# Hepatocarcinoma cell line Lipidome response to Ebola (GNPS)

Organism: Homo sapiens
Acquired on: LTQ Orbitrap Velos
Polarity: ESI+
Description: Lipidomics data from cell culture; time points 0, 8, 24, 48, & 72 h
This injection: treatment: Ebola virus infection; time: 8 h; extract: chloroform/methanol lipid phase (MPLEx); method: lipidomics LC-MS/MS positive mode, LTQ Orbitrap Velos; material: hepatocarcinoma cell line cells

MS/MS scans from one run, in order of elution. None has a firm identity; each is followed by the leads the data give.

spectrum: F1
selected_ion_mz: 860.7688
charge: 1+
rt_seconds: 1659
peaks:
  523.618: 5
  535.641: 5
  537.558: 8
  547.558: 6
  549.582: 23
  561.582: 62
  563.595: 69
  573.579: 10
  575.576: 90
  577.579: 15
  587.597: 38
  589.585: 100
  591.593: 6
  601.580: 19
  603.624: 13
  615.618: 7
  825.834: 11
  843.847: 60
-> Best ion formula, uncertain: C54H102NO6+.

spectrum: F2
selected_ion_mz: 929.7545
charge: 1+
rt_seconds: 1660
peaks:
  571.512: 8
  597.538: 18
  599.550: 10
  603.481: 5
  621.564: 7
  623.556: 36
  625.573: 40  # C46H73+
  647.563: 100  # C41H75O5+
  648.505: 11
  649.571: 34
  673.596: 28
  675.591: 24
  911.873: 9
-> C59H102NaO6+; most likely C59H102O6 as [M+Na]+. No structure assigned. This scan alone may not settle the call.

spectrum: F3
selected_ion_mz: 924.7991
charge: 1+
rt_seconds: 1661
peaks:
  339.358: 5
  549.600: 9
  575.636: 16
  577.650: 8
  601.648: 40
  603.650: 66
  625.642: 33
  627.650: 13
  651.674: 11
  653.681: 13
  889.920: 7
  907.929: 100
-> Composition C59H106NO6+; not identified further. This scan alone may not settle the call.

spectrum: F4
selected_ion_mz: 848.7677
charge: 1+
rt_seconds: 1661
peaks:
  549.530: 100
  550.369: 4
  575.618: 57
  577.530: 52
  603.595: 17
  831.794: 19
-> Composition C53H102NO6+; not identified further. This scan alone may not settle the call.

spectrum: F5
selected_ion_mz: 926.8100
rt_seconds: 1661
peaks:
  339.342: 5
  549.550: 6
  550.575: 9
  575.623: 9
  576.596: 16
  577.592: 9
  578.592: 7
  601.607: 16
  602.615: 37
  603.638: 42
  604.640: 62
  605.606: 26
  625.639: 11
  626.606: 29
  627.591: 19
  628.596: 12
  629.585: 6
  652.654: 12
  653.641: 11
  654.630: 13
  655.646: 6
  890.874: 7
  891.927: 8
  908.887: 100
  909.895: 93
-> Best ion formula, uncertain: C59H106NO6+. The selected precursor is its M+2 isotope peak.

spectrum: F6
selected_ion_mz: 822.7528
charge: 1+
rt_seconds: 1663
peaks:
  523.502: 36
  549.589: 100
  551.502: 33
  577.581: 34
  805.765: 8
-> Best ion formula, uncertain: C51H100NO6+.

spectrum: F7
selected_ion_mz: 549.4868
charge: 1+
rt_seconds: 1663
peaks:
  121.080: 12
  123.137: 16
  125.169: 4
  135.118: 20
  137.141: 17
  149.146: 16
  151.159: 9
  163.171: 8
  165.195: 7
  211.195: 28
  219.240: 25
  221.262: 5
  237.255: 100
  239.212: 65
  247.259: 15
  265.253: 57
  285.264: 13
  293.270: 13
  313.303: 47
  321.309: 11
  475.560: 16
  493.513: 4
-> Best ion formula, uncertain: C35H65O4+.

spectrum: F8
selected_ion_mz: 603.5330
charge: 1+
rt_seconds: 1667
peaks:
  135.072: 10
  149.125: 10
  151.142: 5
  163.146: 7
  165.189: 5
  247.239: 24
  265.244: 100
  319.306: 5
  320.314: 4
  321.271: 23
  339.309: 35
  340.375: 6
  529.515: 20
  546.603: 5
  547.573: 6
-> Best ion formula, uncertain: C39H71O4+. This scan alone may not settle the call. Much of the strong signal is not assigned to this ion.
